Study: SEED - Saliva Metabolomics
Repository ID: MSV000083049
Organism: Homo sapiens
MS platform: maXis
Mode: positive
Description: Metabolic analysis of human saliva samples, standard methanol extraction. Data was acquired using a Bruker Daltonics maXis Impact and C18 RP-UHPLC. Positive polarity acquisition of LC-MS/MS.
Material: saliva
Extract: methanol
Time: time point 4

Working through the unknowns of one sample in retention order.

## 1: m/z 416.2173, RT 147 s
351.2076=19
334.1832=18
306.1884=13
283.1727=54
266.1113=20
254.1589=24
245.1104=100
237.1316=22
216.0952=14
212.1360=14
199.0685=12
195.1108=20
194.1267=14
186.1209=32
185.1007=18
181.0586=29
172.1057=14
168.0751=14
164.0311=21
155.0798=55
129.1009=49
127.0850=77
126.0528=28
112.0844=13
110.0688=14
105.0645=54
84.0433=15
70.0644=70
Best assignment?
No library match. No confident formula. Low-mass fragments fit 105.0645 C3H9N2O2+, 70.0644 C4H8N+.

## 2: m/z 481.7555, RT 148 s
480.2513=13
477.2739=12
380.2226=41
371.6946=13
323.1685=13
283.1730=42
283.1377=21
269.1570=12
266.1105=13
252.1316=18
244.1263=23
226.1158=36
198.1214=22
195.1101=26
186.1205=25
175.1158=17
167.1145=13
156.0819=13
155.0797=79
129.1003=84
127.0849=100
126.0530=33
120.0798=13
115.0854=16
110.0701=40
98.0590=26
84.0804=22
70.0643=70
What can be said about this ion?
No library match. No confident formula. Low-mass fragments fit 115.0854 C5H11N2O+, 84.0804 C5H10N+, 70.0643 C4H8N+.

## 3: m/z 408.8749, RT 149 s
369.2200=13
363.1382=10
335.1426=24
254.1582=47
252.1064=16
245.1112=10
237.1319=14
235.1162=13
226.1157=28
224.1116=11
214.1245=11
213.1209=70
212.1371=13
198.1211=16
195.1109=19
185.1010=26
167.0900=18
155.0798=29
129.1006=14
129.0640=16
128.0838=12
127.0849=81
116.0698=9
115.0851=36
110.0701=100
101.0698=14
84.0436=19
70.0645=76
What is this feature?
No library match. No confident formula. Low-mass fragments fit 116.0698 C5H10NO2+, 115.0851 C5H11N2O+, 101.0698 C4H9N2O+, 70.0645 C4H8N+.

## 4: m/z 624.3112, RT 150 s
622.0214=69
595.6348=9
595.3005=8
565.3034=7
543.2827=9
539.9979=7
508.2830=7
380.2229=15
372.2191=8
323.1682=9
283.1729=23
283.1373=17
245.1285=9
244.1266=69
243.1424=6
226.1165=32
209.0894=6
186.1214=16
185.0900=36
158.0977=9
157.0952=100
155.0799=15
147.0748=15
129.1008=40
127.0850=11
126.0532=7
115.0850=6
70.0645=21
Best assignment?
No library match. No confident formula. Low-mass fragments fit 147.0748 C5H11N2O3+, 115.0850 C5H11N2O+, 70.0645 C4H8N+.

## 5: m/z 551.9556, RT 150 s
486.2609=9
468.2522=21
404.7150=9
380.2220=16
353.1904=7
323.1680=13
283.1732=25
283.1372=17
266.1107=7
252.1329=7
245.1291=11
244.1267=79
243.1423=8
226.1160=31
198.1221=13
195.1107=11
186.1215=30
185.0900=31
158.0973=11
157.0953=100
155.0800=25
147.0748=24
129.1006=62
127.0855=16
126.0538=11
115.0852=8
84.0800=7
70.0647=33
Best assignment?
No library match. No confident formula. Low-mass fragments fit 147.0748 C5H11N2O3+, 115.0852 C5H11N2O+, 84.0800 C5H10N+, 70.0647 C4H8N+.

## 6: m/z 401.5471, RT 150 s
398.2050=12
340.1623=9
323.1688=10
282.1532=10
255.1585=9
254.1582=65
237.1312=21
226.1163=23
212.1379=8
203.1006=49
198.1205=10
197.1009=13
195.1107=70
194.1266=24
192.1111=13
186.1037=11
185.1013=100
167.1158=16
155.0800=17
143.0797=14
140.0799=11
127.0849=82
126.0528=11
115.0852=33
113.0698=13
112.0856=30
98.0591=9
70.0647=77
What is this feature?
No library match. No confident formula. Low-mass fragments fit 115.0852 C5H11N2O+, 70.0647 C4H8N+.

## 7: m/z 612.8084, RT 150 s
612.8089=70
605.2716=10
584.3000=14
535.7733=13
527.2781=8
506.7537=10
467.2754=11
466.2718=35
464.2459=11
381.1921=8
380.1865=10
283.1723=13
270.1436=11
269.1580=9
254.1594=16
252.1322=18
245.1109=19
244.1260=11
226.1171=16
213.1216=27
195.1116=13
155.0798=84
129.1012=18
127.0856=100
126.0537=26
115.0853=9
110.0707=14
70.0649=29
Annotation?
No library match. No confident formula. Low-mass fragments fit 115.0853 C5H11N2O+, 70.0649 C4H8N+.

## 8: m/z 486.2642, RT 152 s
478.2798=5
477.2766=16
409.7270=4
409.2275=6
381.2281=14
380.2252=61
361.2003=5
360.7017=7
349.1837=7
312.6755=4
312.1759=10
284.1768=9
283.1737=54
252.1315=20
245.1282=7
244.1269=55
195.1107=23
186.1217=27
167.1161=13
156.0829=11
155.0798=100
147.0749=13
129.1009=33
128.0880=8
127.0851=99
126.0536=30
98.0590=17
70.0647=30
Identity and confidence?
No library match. No confident formula. Low-mass fragments fit 147.0749 C5H11N2O3+, 70.0647 C4H8N+.

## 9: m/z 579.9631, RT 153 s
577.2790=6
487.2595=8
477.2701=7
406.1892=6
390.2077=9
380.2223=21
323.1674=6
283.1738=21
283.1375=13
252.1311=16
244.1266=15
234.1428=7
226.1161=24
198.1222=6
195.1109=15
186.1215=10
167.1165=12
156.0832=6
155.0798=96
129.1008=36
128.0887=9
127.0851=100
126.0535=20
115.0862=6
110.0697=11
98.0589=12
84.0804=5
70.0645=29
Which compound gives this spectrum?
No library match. No confident formula. Low-mass fragments fit 115.0862 C5H11N2O+, 84.0804 C5H10N+, 70.0645 C4H8N+.

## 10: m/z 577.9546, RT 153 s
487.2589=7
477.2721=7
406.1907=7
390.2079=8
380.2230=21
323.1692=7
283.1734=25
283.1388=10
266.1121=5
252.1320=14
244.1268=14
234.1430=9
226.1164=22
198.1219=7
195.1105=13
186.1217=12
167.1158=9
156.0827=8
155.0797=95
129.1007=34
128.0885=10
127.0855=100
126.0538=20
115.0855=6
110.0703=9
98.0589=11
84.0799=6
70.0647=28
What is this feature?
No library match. No confident formula. Low-mass fragments fit 115.0855 C5H11N2O+, 84.0799 C5H10N+, 70.0647 C4H8N+.

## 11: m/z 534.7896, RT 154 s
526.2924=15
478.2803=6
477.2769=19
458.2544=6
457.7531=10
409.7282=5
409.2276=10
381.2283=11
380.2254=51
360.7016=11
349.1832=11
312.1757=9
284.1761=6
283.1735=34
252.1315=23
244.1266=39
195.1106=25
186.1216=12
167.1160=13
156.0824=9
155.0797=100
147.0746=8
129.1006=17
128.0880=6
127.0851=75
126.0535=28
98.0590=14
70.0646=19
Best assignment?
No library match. No confident formula. Low-mass fragments fit 147.0746 C5H11N2O3+, 70.0646 C4H8N+.

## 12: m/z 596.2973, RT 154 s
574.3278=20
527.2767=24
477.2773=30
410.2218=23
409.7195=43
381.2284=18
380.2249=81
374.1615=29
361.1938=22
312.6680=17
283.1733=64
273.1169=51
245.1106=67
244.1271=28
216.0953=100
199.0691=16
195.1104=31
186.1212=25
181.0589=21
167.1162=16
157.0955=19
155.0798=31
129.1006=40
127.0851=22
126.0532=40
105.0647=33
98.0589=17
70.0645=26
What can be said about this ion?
Ion formula probably C26H42N7O9+. This spectrum alone may not be enough to confirm it.
Peaks:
  527.2767 C23H39N6O8+
  410.2218 C15H32N5O8+
  105.0647 C3H9N2O2+
  98.0589 C5H8NO+
  70.0645 C4H8N+

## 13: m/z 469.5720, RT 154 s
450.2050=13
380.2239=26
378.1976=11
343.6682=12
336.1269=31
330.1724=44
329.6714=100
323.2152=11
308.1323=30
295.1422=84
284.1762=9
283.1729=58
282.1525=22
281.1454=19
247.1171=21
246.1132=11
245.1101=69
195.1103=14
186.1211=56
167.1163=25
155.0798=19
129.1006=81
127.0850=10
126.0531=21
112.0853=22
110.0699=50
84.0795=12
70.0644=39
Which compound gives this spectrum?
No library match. No confident formula. Low-mass fragments fit 84.0795 C5H10N+, 70.0644 C4H8N+.

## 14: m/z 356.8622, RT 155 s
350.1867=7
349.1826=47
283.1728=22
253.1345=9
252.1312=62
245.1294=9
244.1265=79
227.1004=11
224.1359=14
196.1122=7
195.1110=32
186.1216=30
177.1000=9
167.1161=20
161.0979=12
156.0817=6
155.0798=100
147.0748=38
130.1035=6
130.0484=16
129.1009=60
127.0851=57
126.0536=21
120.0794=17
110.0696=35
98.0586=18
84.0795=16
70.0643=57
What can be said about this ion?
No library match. No confident formula. Low-mass fragments fit 147.0748 C5H11N2O3+, 84.0795 C5H10N+, 70.0643 C4H8N+.

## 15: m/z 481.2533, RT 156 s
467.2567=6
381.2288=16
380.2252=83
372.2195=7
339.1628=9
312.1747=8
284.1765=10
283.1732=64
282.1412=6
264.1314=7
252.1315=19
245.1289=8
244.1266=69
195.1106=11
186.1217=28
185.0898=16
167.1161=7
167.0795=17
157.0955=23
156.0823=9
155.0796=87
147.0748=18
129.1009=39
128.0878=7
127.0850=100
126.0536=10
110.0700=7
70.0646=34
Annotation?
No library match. No confident formula. Low-mass fragments fit 147.0748 C5H11N2O3+, 70.0646 C4H8N+.

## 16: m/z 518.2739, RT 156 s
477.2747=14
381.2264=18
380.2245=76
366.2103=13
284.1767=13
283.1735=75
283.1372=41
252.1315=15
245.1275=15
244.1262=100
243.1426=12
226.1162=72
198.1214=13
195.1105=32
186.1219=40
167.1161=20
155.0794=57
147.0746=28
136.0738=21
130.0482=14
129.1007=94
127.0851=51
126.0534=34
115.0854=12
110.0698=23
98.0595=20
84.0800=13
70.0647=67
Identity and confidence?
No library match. No confident formula. Low-mass fragments fit 147.0746 C5H11N2O3+, 115.0854 C5H11N2O+, 84.0800 C5H10N+, 70.0647 C4H8N+.

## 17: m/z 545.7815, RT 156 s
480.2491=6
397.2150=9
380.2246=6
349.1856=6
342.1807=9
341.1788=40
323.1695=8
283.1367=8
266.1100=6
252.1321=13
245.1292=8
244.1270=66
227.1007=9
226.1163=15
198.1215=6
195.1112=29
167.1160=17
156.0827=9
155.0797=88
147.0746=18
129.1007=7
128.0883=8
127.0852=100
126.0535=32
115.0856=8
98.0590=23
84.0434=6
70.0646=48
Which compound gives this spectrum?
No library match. No confident formula. Low-mass fragments fit 147.0746 C5H11N2O3+, 115.0856 C5H11N2O+, 70.0646 C4H8N+.

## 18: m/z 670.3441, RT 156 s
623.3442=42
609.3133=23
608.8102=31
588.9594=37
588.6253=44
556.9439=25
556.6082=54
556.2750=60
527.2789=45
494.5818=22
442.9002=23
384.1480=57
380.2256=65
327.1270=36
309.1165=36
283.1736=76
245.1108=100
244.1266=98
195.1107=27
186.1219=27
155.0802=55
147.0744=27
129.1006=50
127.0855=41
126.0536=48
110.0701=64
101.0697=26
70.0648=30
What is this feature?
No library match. No confident formula. Low-mass fragments fit 101.0697 C4H9N2O+, 70.0648 C4H8N+.

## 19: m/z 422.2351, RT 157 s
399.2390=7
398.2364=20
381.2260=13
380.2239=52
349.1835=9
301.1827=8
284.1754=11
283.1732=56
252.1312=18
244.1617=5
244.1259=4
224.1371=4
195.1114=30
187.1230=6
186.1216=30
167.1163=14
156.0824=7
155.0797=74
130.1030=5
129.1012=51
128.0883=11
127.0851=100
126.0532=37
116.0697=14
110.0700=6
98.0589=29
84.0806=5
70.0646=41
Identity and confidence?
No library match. No confident formula. Mass differences fit C2H2O to 380.2239. Low-mass fragments fit 116.0697 C5H10NO2+, 70.0646 C4H8N+.
